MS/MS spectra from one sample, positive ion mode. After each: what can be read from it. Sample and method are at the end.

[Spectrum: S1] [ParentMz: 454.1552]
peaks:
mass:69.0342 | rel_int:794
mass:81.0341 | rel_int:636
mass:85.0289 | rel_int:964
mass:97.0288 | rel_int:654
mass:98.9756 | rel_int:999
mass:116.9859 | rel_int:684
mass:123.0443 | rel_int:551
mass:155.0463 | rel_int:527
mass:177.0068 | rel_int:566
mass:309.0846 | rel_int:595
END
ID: Best ion formula, uncertain: C17H28NO13+. Collision energy 27.5.
Peak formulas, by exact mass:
  69.0342 C4H5O+
  81.0341 C5H5O+
  85.0289 C4H5O2+
  97.0288 C5H5O2+
  123.0443 C7H7O2+
  309.0846 C14H15NO7+•

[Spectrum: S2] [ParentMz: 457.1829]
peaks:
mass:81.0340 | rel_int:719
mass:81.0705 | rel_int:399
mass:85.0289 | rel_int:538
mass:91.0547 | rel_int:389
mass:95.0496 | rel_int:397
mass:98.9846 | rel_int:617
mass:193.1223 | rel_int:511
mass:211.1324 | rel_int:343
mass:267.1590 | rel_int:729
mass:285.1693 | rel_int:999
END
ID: Ranked ion formulas (unconfirmed): C18H34O11P+ (84% of fragment height); C23H30NaO8+ (84% of fragment height). Low-mass fragments fit 95.0496 C6H7O+, 91.0547 C7H7+, 85.0289 C4H5O2+, 81.0705 C6H9+, 81.0340 C5H5O+. Collision energy 27.5.

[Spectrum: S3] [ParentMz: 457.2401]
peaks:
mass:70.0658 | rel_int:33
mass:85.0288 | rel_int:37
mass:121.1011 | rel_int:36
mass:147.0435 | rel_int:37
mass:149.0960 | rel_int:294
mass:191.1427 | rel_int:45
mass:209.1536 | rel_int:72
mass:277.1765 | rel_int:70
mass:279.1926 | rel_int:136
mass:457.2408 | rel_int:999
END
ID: Best ion formula, uncertain: C19H33N6O7+. This spectrum alone may not be enough to confirm it. Collision energy 27.5.
Peak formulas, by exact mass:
  70.0658 C4H8N+
  85.0288 C4H5O2+
  121.1011 C9H13+
  147.0435 C9H7O2+
  149.0960 C10H13O+
  191.1427 C13H19O+
  209.1536 C13H21O2+
  457.2408 C19H33N6O7+ precursor

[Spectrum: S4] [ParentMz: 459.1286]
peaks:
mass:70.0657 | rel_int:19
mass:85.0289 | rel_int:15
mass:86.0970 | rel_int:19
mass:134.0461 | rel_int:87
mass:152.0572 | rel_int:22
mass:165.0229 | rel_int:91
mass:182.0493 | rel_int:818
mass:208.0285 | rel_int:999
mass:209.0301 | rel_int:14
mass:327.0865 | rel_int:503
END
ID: [M+H]+ of C16H22N6O8S, probably CSc1nc(NC(=O)NC(C(=O)O)C(C)O)c2ncn(C3OC(CO)C(O)C3O)c2n1. Class: Purine nucleosides. Collision energy 27.5.
Peak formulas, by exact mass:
  134.0461 C5H4N5+
  165.0229 C6H5N4S+
  182.0493 C6H8N5S+
Structure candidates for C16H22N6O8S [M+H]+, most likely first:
  CSc1nc(NC(=O)NC(C(=O)O)C(C)O)c2ncn(C3OC(CO)C(O)C3O)c2n1, p=74%
  other, p=26%

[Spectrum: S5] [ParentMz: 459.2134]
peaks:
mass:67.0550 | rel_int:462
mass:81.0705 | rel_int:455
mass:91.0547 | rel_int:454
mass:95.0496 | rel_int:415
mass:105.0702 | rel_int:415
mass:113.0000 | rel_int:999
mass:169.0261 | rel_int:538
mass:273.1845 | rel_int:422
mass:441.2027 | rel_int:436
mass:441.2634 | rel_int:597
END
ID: Mass differences fit H2O to 441.2027. Low-mass fragments fit 105.0702 C8H9+, 95.0496 C6H7O+, 91.0547 C7H7+. Collision energy 27.5.

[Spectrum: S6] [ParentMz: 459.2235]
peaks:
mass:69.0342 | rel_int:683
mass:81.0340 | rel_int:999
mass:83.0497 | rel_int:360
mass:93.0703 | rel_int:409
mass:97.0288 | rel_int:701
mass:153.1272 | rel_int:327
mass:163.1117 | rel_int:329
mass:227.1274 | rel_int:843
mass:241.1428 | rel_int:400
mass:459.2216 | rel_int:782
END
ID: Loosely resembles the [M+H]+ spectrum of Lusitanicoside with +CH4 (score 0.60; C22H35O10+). Ranked ion formulas (unconfirmed): C23H31N4O6+ (81% of fragment height). Low-mass fragments fit 163.1117 C11H15O+, 153.1272 C10H17O+, 97.0288 C5H5O2+, 93.0703 C7H9+, 83.0497 C5H7O+, 81.0340 C5H5O+. Collision energy 27.5.

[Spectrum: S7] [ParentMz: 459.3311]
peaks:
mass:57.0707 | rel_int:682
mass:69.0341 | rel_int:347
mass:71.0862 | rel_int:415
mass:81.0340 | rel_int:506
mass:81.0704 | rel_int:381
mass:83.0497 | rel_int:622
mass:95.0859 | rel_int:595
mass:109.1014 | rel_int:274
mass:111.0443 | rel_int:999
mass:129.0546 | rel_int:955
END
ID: Ion C25H47O7+, likely [M+H]+ of C25H46O7; structure open. Collision energy 27.5.
Peak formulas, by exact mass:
  57.0707 C4H9+
  69.0341 C4H5O+
  71.0862 C5H11+
  81.0340 C5H5O+
  81.0704 C6H9+
  83.0497 C5H7O+
  95.0859 C7H11+
  109.1014 C8H13+
  111.0443 C6H7O2+
  129.0546 C6H9O3+
Structure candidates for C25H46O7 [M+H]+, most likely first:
  1-O-(2,3-dihydroxypropyl) 6-O-hexadecanoyl hexanedioate, CCCCCCCCCCCCCCCC(=O)OC(=O)CCCCC(=O)OCC(O)CO, p=38%
  CCCCCCCCCCCCCCCCCC(=O)OC(C(C)=O)C(=O)OCC(O)CO, p=4%
  other, p=58%

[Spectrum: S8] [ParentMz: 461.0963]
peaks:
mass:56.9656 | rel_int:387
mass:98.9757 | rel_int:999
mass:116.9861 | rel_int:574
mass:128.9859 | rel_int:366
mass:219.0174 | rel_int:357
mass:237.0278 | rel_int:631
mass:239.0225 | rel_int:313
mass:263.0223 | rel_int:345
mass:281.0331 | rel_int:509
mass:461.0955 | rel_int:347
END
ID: Likely calcium adduct ion: CaC17H25O12+. Collision energy 27.5.

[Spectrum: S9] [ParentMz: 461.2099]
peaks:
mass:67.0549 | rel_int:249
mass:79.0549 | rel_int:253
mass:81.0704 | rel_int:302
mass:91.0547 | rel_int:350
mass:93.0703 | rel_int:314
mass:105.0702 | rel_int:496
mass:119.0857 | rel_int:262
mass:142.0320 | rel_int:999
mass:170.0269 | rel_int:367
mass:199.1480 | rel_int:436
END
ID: Ranked ion formulas (unconfirmed): C24H33N2O5S+ (90% of fragment height). The first would be C24H32N2O5S as [M+H]+. If C24H33N2O5S+: peaks explained: 199.1480 C15H19+, 170.0269 C7H8NO2S+, 142.0320 C6H8NOS+, 119.0857 C9H11+, 105.0702 C8H9+, 93.0703 C7H9+, 91.0547 C7H7+, 81.0704 C6H9+, 79.0549 C6H7+, 67.0549 C5H7+. Collision energy 27.5.

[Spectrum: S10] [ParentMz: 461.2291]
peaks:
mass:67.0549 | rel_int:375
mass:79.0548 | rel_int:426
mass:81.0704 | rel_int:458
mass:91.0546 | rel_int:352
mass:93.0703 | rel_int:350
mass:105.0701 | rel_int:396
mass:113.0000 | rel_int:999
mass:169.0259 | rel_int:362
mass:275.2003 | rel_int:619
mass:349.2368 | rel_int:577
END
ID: Ranked ion formulas (unconfirmed): C22H38O8P+ (83% of fragment height); C27H34NaO5+ (83% of fragment height). The first would be C22H37O8P as [M+H]+. If C22H38O8P+: fragment formulas: 349.2368 C21H33O4+, 275.2003 C18H27O2+, 169.0259 C4H10O5P+, 113.0000 CH6O4P+, 105.0701 C8H9+, 93.0703 C7H9+, 91.0546 C7H7+, 81.0704 C6H9+, 79.0548 C6H7+, 67.0549 C5H7+. Collision energy 27.5.

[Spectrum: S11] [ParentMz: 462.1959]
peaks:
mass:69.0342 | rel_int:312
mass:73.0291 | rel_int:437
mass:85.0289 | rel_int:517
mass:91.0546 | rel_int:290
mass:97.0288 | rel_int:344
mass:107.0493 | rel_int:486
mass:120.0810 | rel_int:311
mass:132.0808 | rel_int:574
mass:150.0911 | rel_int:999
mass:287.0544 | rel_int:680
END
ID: Ion C20H32NO11+, likely [M+H]+ of C20H31NO11; structure open. Collision energy 27.5.
Peak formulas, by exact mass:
  69.0342 C4H5O+
  73.0291 C3H5O2+
  85.0289 C4H5O2+
  91.0546 C7H7+
  97.0288 C5H5O2+
  107.0493 C7H7O+
  120.0810 C8H10N+
  132.0808 C9H10N+
  150.0911 C9H12NO+

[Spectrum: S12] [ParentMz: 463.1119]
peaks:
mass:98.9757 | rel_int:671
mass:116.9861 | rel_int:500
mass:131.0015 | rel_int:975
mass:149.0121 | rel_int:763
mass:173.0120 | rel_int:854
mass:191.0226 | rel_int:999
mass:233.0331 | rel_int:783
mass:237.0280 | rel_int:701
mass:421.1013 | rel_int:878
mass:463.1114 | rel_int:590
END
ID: Mass differences fit C2H2O to 421.1013. Collision energy 27.5.

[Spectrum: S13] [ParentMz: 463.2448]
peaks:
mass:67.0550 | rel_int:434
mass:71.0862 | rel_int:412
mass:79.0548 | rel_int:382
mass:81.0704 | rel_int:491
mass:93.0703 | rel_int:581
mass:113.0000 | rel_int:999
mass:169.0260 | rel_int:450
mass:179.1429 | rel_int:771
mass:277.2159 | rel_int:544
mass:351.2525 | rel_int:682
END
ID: Ranked ion formulas (unconfirmed): C22H40O8P+ (80% of fragment height); C27H36NaO5+ (80% of fragment height). The first would be C22H39O8P as [M+H]+. If C22H40O8P+: peaks explained: 351.2525 C21H35O4+, 277.2159 C18H29O2+, 179.1429 C12H19O+, 169.0260 C4H10O5P+, 113.0000 CH6O4P+, 93.0703 C7H9+, 81.0704 C6H9+, 79.0548 C6H7+, 71.0862 C5H11+, 67.0550 C5H7+. Collision energy 27.5.

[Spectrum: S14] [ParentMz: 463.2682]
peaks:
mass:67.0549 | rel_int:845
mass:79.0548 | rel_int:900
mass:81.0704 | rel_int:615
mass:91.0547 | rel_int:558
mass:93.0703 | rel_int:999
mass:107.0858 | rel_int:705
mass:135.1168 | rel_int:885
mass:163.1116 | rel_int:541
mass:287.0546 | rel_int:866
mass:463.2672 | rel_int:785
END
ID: Low-mass fragments fit 163.1116 C11H15O+, 135.1168 C10H15+, 107.0858 C8H11+, 93.0703 C7H9+, 91.0547 C7H7+, 81.0704 C6H9+. Collision energy 27.5.

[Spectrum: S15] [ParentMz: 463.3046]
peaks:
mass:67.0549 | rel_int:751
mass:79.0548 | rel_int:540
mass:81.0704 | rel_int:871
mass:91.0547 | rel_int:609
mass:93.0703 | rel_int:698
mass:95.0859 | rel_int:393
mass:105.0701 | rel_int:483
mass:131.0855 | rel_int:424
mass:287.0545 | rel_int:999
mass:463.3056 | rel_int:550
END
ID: The ion is C27H43O6+. Collision energy 27.5.
Peak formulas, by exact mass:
  67.0549 C5H7+
  79.0548 C6H7+
  81.0704 C6H9+
  91.0547 C7H7+
  93.0703 C7H9+
  95.0859 C7H11+
  105.0701 C8H9+
  131.0855 C10H11+
  463.3056 C27H43O6+ precursor

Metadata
Study organism: Catalpa ovata
MS platform: Q Exactive
Study: Reference metabolome of Catalpa ovata, several tissues, redundant spectra removed
